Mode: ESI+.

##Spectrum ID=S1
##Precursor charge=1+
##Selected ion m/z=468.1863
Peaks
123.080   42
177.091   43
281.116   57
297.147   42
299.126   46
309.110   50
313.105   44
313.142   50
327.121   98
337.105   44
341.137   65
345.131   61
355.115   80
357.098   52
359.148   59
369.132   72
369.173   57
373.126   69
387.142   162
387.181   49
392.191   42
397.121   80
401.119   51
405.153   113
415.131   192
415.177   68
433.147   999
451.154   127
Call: Fragment formulas: 405.153 C21H25O8+, 177.091 C11H13O2+, 123.080 C8H11O+. Best ion formula, uncertain: C22H30NO10+. It comes off at 308 s.

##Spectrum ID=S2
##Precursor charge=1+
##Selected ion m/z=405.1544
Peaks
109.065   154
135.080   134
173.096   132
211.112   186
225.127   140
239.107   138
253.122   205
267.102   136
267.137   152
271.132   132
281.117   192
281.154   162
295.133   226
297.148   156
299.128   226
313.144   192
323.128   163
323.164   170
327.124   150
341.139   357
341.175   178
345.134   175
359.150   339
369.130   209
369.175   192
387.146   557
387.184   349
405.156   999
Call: Probably not a sample metabolite as such: calcium adduct ion, CaC15H29N2O8+. It comes off at 307 s.

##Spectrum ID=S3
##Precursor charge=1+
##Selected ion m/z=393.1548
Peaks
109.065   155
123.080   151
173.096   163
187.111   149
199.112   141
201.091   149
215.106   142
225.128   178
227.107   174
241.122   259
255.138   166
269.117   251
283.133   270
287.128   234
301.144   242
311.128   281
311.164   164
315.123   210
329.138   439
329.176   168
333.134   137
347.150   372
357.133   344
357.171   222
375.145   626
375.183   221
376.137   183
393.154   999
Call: Losses from the precursor: H2O to 375.145, 2 H2O to 357.133, CH2O2 to 347.150, CH2O2 + H2O to 329.138. The ion is C20H25O8+. It comes off at 304 s.

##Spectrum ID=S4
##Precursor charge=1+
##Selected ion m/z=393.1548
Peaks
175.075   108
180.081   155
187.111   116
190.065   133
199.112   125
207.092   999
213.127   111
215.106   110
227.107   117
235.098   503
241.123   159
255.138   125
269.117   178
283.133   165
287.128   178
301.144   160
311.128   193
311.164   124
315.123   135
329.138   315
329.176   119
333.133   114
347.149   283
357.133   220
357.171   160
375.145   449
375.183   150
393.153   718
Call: Losses from the precursor: H2O to 375.145, 2 H2O to 357.133, CH2O2 to 347.149, CH2O2 + H2O to 329.138. Fragment formulas: 375.145 C20H23O7+, 357.133 C20H21O6+, 347.149 C19H23O6+, 329.138 C19H21O5+. The ion is C20H25O8+. It comes off at 310 s.

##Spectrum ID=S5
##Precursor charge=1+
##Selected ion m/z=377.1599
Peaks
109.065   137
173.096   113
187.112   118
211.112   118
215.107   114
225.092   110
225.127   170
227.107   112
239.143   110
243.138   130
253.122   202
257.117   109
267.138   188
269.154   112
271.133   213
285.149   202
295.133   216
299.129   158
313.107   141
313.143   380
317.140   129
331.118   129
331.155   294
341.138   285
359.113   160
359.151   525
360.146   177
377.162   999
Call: Losses from the precursor: 2 H2O to 341.138, CH2O2 to 331.155, C2H6O to 331.118, CH2O2 + H2O to 313.143. Fragments with one fitting formula: 109.065 C7H9O+. Formula: undetermined. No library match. It comes off at 309 s.

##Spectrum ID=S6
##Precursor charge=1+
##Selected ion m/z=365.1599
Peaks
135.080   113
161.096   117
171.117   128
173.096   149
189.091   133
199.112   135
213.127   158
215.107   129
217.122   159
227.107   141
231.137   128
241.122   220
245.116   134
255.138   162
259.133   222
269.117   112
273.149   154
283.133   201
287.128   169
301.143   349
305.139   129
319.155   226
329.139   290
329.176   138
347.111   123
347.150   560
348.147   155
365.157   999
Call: Losses from the precursor: H2O to 347.150, 2 H2O to 329.139, CH2O2 to 319.155, CH2O2 + H2O to 301.143. Fragments with one fitting formula: 171.117 C13H15+, 161.096 C11H13O+, 135.080 C9H11O+. Formula: undetermined. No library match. It comes off at 307 s.

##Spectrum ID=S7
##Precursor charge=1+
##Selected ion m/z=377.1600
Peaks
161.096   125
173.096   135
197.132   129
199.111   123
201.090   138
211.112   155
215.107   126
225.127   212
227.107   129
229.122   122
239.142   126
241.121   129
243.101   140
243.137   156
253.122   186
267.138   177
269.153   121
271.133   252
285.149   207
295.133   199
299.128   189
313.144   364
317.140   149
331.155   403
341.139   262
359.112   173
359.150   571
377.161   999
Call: Losses from the precursor: H2O to 359.150, 2 H2O to 341.139, CH2O2 to 331.155, CH2O2 + H2O to 313.144. Main product ions: 341.139 C20H21O5+, 331.155 C19H23O5+, 313.144 C19H21O4+. The ion is C20H25O7+. It comes off at 315 s.

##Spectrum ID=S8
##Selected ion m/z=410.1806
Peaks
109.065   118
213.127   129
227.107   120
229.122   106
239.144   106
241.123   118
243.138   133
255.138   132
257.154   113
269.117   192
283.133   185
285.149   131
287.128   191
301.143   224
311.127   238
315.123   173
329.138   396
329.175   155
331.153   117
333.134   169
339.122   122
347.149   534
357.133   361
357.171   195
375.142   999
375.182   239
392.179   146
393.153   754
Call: Losses from the precursor: NH3 to 393.153, H2O + NH3 to 375.142. Likely formula C20H24O8 ([M+NH4]+, ion C20H28NO8+). It comes off at 314 s.

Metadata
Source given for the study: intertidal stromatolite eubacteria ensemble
Instrument: Q Exactive
Study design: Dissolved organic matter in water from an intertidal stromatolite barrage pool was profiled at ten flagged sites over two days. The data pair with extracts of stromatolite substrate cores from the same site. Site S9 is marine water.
Site: S1
Material: pool water (dissolved organic matter)
Setting: stromatolite barrage pool
Method: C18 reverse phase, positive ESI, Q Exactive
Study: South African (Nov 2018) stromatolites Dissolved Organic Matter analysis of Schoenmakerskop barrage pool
